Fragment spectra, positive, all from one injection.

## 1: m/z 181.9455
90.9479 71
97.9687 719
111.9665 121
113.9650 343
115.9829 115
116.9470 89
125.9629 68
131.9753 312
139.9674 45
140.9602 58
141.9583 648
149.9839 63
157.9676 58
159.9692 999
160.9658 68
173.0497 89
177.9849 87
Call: Reads as inorganic or metal-containing ion. RT = 1.0 min

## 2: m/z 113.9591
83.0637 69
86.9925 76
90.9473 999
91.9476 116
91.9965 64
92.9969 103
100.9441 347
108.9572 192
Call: Reads as inorganic or metal-containing ion. RT = 4.7 min

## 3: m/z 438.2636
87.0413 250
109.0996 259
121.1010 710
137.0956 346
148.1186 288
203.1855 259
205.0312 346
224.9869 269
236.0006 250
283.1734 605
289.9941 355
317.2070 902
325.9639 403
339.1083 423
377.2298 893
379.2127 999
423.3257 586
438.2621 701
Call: By mass alone: 121.1010 C9H13+. RT = 5.8 min

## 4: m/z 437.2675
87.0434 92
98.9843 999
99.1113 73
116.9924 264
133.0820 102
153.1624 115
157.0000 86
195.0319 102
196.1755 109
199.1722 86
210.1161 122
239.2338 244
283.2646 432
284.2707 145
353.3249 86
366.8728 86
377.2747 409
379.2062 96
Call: Tentative composition C26H38NaO4+. This ion alone may not settle the call. RT = 7.4 min

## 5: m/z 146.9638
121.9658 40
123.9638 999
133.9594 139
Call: Reads as inorganic or metal-containing ion. RT = 10.5 min

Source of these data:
Organism or sample type: Homo sapiens
Instrument: maXis impact HD
Extract: 90% ethanol-water
Method: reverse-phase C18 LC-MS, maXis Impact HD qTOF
Material: stool (fecal swab)
Study: American Gut Phase 1 - Metabolomics
